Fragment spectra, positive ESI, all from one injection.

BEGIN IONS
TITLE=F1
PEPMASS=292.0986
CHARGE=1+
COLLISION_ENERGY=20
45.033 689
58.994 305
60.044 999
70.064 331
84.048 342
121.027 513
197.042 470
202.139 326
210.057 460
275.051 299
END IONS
Ion formula probably C11H18NO8+. A better scan would help confirm this. RT = 1.6 min.
Fragment ions: 45.033: C2H5O+; 60.044: C2H6NO+; 70.064: C4H8N+; 121.027: C7H5O2+; 197.042: C9H9O5+ (loss of C2H9NO3)
Ranked candidates: 33% 5-N-Acetyl-2-deoxy-2,3-didehydro-neuraminic acid, CC(=O)NC1C(O)C=C(C(=O)O)OC1C(O)C(O)CO as [M+H]+; 5% N-acetylneuraminate, CC(=O)NC1C(O)CC(O)(C(=O)O)OC1C(O)C(O)CO as [M+H-H2O]+; 3% CC(=O)NC(C(O)C(O)CO)C1OC(O)(C(=O)O)CC1O as [M+H-H2O]+; 59% other

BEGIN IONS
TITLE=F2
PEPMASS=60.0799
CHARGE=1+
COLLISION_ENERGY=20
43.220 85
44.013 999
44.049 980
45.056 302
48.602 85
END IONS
Ion formula C3H10N+; adduct and structure open. A better scan would help confirm this. RT = 1.6 min.
Fragment ions: 44.049: C2H6N+ (loss of CH4)
Ranked candidates for C3H9N [M+H]+: 14% Trimethylamine, CN(C)C; 13% Isopropylamine, CC(C)N; 7% Ethylmethylamine, CCNC; 4% Propylamine, CCCN; 62% other

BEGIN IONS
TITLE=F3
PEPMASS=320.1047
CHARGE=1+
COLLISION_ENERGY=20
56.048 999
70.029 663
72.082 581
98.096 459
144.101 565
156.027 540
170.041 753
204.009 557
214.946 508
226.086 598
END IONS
Fragments with one fitting formula: 98.096 C6H12N+, 72.082 C4H10N+, 70.029 C3H4NO+, 56.048 C3H6N+. RT = 1.6 min

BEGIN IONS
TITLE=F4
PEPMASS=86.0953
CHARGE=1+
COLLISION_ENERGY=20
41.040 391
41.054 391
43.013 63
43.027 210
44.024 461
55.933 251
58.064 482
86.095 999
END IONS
Ion formula C5H12N+; adduct and structure open. A better scan would help confirm this. RT = 1.6 min

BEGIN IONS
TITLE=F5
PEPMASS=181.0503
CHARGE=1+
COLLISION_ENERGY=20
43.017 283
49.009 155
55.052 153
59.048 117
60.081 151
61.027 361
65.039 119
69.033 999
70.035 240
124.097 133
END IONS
Ion formula probably C6H13O4S+. A better scan would help confirm this. RT = 1.6 min.
Fragment ions: 43.017: C2H3O+; 49.009: CH5S+; 59.048: C3H7O+; 61.027: C2H5O2+; 65.039: C5H5+; 69.033: C4H5O+

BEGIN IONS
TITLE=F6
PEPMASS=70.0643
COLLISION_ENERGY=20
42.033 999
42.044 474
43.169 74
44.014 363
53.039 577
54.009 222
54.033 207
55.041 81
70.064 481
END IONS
Likely formula C4H7N ([M+H]+, ion C4H8N+). A better scan would help confirm this. RT = 1.6 min.
Fragment ions: 42.033: C2H4N+ (loss of C2H4); 53.039: C4H5+ (loss of NH3); 54.033: C3H4N+ (loss of CH4); 70.064: C4H8N+ precursor
Ranked candidates for C4H7N [M+H]+: 17% 1-Pyrroline, C1=NCCC1; 83% other

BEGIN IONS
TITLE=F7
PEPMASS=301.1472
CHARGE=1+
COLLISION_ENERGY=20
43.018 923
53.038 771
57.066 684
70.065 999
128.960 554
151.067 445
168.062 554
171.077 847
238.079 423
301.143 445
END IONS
Fragments with one fitting formula: 70.065 C4H8N+, 43.018 C2H3O+. Commonly read as 70.065 (proline immonium), though other structures fit. RT = 1.6 min

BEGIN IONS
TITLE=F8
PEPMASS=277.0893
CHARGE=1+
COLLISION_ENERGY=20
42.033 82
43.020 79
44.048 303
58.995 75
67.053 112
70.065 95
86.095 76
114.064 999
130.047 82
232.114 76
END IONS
Ion formula probably C12H13N4O4+. A better scan would help confirm this. RT = 1.6 min.
Fragment ions: 42.033: C2H4N+; 44.048: C2H6N+; 67.053: C5H7+; 70.065: C4H8N+; 114.064: C4H8N3O+

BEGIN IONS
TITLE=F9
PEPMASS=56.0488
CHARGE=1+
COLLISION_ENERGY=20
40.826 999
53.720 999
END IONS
Ion formula C3H6N+; adduct and structure open. Possibly formed in the source. Much of the strong signal is not assigned to this ion. RT = 1.7 min

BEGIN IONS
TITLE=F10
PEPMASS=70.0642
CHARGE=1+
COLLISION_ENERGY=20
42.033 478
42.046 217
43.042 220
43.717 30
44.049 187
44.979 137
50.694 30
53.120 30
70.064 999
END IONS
Likely formula C4H7N ([M+H]+, ion C4H8N+). A better scan would help confirm this. RT = 1.7 min.
Fragment ions: 42.033: C2H4N+ (loss of C2H4); 44.049: C2H6N+ (loss of C2H2); 70.064: C4H8N+ precursor
Ranked candidates for C4H7N [M+H]+: 12% Isobutyronitrile, CC(C)C#N; 5% Butyronitrile, CCCC#N; 83% other

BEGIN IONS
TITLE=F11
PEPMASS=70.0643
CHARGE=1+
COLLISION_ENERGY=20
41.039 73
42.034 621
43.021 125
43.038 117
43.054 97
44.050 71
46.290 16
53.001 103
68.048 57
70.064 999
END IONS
Ion formula probably C4H8N+. A better scan would help confirm this. RT = 1.7 min.
Fragment ions: 41.039: C3H5+ (loss of CH3N); 42.034: C2H4N+ (loss of C2H4); 43.054: C3H7+ (loss of HCN); 44.050: C2H6N+ (loss of C2H2); 70.064: C4H8N+ precursor

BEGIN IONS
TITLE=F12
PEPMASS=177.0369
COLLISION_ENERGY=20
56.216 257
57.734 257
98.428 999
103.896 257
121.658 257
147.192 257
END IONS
Ion formula probably C6H9O6+. A better scan would help confirm this. Much of the strong signal is not assigned to this ion. RT = 1.7 min

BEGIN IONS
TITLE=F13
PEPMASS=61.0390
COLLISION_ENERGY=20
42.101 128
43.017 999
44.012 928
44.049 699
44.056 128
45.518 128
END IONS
Ion formula probably CH5N2O+. A better scan would help confirm this. Much of the strong signal is not assigned to this ion. RT = 1.7 min

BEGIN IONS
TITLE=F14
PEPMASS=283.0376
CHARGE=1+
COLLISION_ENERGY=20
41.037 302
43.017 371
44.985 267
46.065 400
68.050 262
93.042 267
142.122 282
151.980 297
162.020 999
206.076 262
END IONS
Ion formula probably C8H15N2O5S2+. Another ion of the same compound would help confirm this. RT = 1.7 min.
Fragment ions: 41.037: C3H5+; 43.017: C2H3O+; 46.065: C2H8N+; 68.050: C4H6N+; 162.020: C5H8NO3S+

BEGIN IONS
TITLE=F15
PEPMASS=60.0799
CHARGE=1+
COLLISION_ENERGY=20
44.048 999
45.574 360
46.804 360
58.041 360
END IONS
Ion formula C3H10N+; adduct and structure open. A better scan would help confirm this. Much of the strong signal is not assigned to this ion. RT = 1.7 min

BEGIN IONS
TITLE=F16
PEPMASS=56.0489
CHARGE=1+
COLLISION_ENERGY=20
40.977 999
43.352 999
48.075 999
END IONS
Ion formula probably C3H6N+. Possibly formed in the source. RT = 1.7 min

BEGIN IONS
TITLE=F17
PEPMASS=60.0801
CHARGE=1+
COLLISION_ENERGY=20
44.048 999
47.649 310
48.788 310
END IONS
Ion formula C3H10N+; adduct and structure open. A better scan would help confirm this. RT = 1.7 min.
Fragment ions: 44.048: C2H6N+ (loss of CH4)
Ranked candidates for C3H9N [M+H]+: 14% Trimethylamine, CN(C)C; 13% Isopropylamine, CC(C)N; 7% Ethylmethylamine, CCNC; 4% Propylamine, CCCN; 62% other

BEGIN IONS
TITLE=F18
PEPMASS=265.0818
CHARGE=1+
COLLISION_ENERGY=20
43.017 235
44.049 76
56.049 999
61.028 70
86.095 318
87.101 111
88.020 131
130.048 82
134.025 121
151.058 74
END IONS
Fragments with one fitting formula: 86.095 C5H12N+, 61.028 C2H5O2+, 56.049 C3H6N+, 44.049 C2H6N+, 43.017 C2H3O+. Commonly read as 86.095 (leucine or isoleucine immonium), though other structures fit. Candidate ion formulas, none certain: C9H17N2O5S+, score 0.11. RT = 1.7 min

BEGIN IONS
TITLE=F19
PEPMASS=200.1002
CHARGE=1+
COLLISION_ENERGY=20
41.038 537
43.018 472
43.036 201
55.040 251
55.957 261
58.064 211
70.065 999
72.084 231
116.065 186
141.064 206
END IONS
Tentatively Acetylcitrulline, CC(=O)NC(CCCNC(N)=O)C(=O)O or a related isomer (C8H15N3O4, [M+H-H2O]+). Likely class: Carboxylic acids and derivatives. A better scan would help confirm this. RT = 1.7 min.
Fragment ions: 41.038: C3H5+; 43.018: C2H3O+; 58.064: C3H8N+; 70.065: C4H8N+; 141.064: C6H9N2O2+ (loss of C2H5NO)
Ranked candidates for C8H15N3O4 [M+H-H2O]+: 36% Acetylcitrulline, CC(=O)NC(CCCNC(N)=O)C(=O)O; 64% other

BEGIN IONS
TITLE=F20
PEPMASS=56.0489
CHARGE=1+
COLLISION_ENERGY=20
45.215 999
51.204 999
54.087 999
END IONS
Ion formula probably C3H6N+. Possibly formed in the source. Much of the strong signal is not assigned to this ion. RT = 1.7 min

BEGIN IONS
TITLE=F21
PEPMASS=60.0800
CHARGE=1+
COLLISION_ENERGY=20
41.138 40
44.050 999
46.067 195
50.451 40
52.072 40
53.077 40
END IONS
Ion formula probably C3H10N+. RT = 1.7 min.
Fragment ions: 44.050: C2H6N+ (loss of CH4); 46.067: C2H8N+ (loss of CH2)
Ranked candidates for C3H9N [M+H]+: 22% Trimethylamine, CN(C)C; 10% Isopropylamine, CC(C)N; 6% Ethylmethylamine, CCNC; 4% Propylamine, CCCN; 58% other

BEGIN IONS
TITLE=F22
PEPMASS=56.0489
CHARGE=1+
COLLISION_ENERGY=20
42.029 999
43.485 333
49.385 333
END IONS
Ion formula C3H6N+; adduct and structure open. Possibly formed in the source. Much of the strong signal is not assigned to this ion. RT = 1.7 min

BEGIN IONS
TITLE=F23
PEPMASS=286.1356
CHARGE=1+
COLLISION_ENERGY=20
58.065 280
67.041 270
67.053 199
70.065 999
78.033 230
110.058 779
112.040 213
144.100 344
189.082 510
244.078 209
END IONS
Fragments with one fitting formula: 112.040 C5H6NO2+, 70.065 C4H8N+, 58.065 C3H8N+. Commonly read as 70.065 (proline immonium), though other structures fit. The spectrum may be mixed. RT = 1.7 min

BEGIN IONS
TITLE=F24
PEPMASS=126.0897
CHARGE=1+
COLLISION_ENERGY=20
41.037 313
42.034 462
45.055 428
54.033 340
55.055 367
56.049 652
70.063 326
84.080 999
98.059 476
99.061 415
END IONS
Ion formula probably C7H12NO+. RT = 1.7 min.
Fragment ions: 41.037: C3H5+ (loss of C4H7NO); 42.034: C2H4N+ (loss of C5H8O); 54.033: C3H4N+ (loss of C4H8O); 55.055: C4H7+ (loss of C3H5NO); 56.049: C3H6N+ (loss of C4H6O); 70.063: C4H8N+ (loss of C3H4O); 84.080: C5H10N+ (loss of C2H2O); 98.059: C5H8NO+ (loss of C2H4)

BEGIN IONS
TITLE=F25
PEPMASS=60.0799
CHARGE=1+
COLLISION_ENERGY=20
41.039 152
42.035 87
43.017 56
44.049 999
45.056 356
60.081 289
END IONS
Ion formula C3H10N+; adduct and structure open. Possibly formed in the source. RT = 1.8 min.
Fragment ions: 44.049: C2H6N+ (loss of CH4); 60.081: C3H10N+ precursor

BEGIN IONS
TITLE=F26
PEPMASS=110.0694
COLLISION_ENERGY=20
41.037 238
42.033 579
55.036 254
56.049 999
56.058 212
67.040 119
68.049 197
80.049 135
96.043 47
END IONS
Likely formula C5H7N3 ([M+H]+, ion C5H8N3+). A better scan would help confirm this. RT = 1.8 min.
Fragment ions: 41.037: C3H5+ (loss of C2H3N3); 42.033: C2H4N+ (loss of C3H4N2); 56.049: C3H6N+ (loss of C2H2N2); 68.049: C4H6N+ (loss of CH2N2)

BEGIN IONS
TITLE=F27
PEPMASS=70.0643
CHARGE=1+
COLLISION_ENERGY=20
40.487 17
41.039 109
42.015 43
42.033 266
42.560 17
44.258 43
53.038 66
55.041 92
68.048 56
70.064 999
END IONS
Likely formula C4H7N ([M+H]+, ion C4H8N+). A better scan would help confirm this. RT = 1.8 min.
Fragment ions: 41.039: C3H5+ (loss of CH3N); 42.033: C2H4N+ (loss of C2H4); 53.038: C4H5+ (loss of NH3); 70.064: C4H8N+ precursor
Ranked candidates for C4H7N [M+H]+: 14% 1-Pyrroline, C1=NCCC1; 4% 1-vinylaziridine, C=CN1CC1; 3% 2-methylcyclopropan-1-imine, CC1CC1=N; 79% other

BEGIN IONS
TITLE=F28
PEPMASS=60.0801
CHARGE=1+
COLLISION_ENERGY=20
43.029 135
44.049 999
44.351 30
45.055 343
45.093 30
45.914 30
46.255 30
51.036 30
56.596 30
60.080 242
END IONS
Ion formula C3H10N+; adduct and structure open. A better scan would help confirm this. RT = 1.8 min.
Fragment ions: 44.049: C2H6N+ (loss of CH4); 60.080: C3H10N+ precursor
Ranked candidates for C3H9N [M+H]+: 14% Trimethylamine, CN(C)C; 13% Isopropylamine, CC(C)N; 7% Ethylmethylamine, CCNC; 4% Propylamine, CCCN; 62% other

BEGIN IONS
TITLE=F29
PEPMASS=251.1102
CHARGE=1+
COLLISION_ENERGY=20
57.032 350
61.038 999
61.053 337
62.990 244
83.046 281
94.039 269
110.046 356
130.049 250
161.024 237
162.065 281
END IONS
Ion formula probably C11H15N4O3+. Another ion of the same compound would help confirm this. RT = 1.8 min.
Fragment ions: 57.032: C3H5O+; 94.039: C4H4N3+; 130.049: C5H8NO3+; 161.024: C9H5O3+ (loss of C2H10N4); 162.065: C8H8N3O+ (loss of C3H7NO2)

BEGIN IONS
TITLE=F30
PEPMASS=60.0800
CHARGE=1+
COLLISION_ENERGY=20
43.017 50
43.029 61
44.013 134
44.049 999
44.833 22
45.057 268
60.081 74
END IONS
Ion formula C3H10N+; adduct and structure open. A better scan would help confirm this. RT = 1.8 min.
Fragment ions: 44.049: C2H6N+ (loss of CH4); 60.081: C3H10N+ precursor
Ranked candidates for C3H9N [M+H]+: 14% Trimethylamine, CN(C)C; 13% Isopropylamine, CC(C)N; 7% Ethylmethylamine, CCNC; 4% Propylamine, CCCN; 62% other

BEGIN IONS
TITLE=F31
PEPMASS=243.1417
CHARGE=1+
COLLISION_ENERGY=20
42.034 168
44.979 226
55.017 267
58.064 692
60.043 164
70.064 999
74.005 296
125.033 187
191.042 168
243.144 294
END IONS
Fragments with one fitting formula: 70.064 C4H8N+, 60.043 C2H6NO+, 58.064 C3H8N+, 55.017 C3H3O+, 42.034 C2H4N+. Commonly read as 70.064 (proline immonium), though other structures fit. Candidate ion formulas, none certain: C10H19N4O3+, score 0.25. RT = 1.8 min

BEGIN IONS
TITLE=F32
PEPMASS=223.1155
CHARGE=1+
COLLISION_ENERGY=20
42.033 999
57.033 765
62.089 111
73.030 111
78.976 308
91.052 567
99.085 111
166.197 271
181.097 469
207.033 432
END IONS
Fragments with one fitting formula: 57.033 C3H5O+, 42.033 C2H4N+. RT = 1.8 min

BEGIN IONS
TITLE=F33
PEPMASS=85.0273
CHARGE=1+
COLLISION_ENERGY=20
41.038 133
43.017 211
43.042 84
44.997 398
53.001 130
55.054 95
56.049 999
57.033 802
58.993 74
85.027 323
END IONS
Ion formula probably C4H5O2+. Possibly formed in the source. RT = 1.8 min.
Fragment ions: 41.038: C3H5+ (loss of CO2); 43.017: C2H3O+ (loss of C2H2O); 44.997: CHO2+ (loss of C3H4); 53.001: C3HO+ (loss of CH4O); 57.033: C3H5O+ (loss of CO); 85.027: C4H5O2+ precursor

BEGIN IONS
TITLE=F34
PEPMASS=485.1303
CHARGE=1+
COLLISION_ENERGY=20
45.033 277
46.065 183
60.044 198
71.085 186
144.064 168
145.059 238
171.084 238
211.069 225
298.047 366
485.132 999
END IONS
Fragments with one fitting formula: 145.059 C5H9N2O3+, 71.085 C5H11+, 60.044 C2H6NO+, 46.065 C2H8N+, 45.033 C2H5O+. RT = 1.8 min

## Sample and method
Sample origin: Homo sapiens
Mass spectrometer: Bruker TIMS tof MS
Study design: Evaluates filter aided sample preparation (FASP) as a way to isolate both protein and metabolite fractions from one urine sample. Metabolite profiles of FASP filtrate and FASP residue (concentrate) are compared with untreated raw urine by LC-MS.
Extract: FASP filtrate
Material: urine
Sample: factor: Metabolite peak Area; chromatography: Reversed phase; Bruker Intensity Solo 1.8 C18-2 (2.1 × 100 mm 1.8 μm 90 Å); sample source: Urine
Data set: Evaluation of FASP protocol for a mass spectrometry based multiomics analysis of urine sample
